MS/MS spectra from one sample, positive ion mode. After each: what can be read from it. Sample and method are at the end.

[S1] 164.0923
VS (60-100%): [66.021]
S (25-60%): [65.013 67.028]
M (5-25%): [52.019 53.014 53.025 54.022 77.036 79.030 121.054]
Likely 6-dimethylaminopurine, CN(C)c1ncnc2nc[nH]c12 (C7H9N5, [M+H]+). (p = 0.86). tR 54 s.
Assigned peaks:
  79.030: C4H3N2+ loss of C3H7N3
  67.028: C3H3N2+ loss of C4H7N3
  65.013: C3HN2+ loss of C4H9N3
  53.014: C2HN2+ loss of C5H9N3
  52.019: C3H2N+ loss of C4H8N4
Chance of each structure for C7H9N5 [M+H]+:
  6-dimethylaminopurine, CN(C)c1ncnc2nc[nH]c12 (86%)
  not listed (14%)

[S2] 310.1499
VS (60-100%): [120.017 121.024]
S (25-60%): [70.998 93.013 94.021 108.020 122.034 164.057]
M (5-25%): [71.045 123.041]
C13H20N5O4+; most likely C13H19N5O4 as [M+H]+. No structure assigned. Class: Purine nucleosides. This scan alone may not settle the call. (p = 0.92). tR 54 s.
Assigned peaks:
  164.057: C6H6N5O+ loss of C7H14O3
  123.041: C2H7N2O4+ loss of C11H13N3
  122.034: C5H4N3O+ loss of C8H16N2O3
  121.024: C2H5N2O4+ loss of C11H15N3
Chance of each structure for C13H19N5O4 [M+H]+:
  COC1C(CO)OC(n2cnc3c(N(C)C)ncnc32)C1O (12%)
  COC1C(O)C(CO)OC1n1cnc2c(N(C)C)ncnc21 (4%)
  COCC1OC(n2cnc3c(N(C)C)ncnc32)C(O)C1O (in silico) (4%)
  not listed (80%)

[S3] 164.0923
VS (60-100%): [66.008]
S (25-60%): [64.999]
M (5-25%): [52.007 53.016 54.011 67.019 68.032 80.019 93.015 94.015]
C7H10N5+; most likely C7H9N5 as [M+H]+. No structure assigned. (p = 0.75). tR 54 s.
Chance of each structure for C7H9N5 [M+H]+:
  6-dimethylaminopurine, CN(C)c1ncnc2nc[nH]c12 (11%)
  N-ethyl-7H-purin-6-amine, CCNc1ncnc2nc[nH]c12 (3%)
  not listed (86%)

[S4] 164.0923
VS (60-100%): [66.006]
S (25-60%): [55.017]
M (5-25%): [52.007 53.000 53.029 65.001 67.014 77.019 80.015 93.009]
The ion is C7H10N5+. This scan alone may not settle the call. Some main peaks are unassigned, so the spectrum may be mixed. tR 55 s.

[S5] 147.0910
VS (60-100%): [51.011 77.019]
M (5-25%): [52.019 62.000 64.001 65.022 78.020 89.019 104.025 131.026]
Tentative composition C9H11N2+. Another ion of the same compound would help confirm this. Some main peaks are unassigned, so the spectrum may be mixed. tR 55 s.

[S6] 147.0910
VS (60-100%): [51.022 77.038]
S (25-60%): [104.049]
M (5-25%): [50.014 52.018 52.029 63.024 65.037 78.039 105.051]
Likely Dimethylbenzimidazole, Cc1cc2nc[nH]c2cc1C (C9H10N2, [M+H]+). (p = 0.73). tR 55 s.
Assigned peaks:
  104.049: C7H6N+ loss of C2H5N
  77.038: C6H5+ phenyl
  65.037: C5H5+ loss of C4H6N2
  63.024: C5H3+ loss of C4H8N2
  52.018: C3H2N+ loss of C6H9N
  51.022: C4H3+ loss of C5H8N2
Chance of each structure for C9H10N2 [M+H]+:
  Dimethylbenzimidazole, Cc1cc2nc[nH]c2cc1C (73%)
  not listed (27%)

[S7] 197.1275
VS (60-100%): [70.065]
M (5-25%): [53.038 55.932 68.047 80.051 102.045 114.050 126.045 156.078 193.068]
C10H17N2O2+; most likely C10H16N2O2 as [M+H]+. No structure assigned. (p = 0.81). tR 57 s.
Assigned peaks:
  70.065: C4H8N+ loss of C6H9NO2
  53.038: C4H5+ loss of C6H12N2O2

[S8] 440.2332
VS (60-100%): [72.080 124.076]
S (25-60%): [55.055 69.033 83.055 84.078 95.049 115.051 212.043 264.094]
Low-mass fragments fit 72.080 C4H10N+, 55.055 C4H7+. tR 57 s.

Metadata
Organism or sample type: Antarctic bacteria
Instrument: Agilent QTOF
Medium: M2
Project: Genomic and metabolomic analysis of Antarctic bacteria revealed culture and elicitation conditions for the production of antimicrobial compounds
Keywords: Metabolome, Antarctic, Bacteria
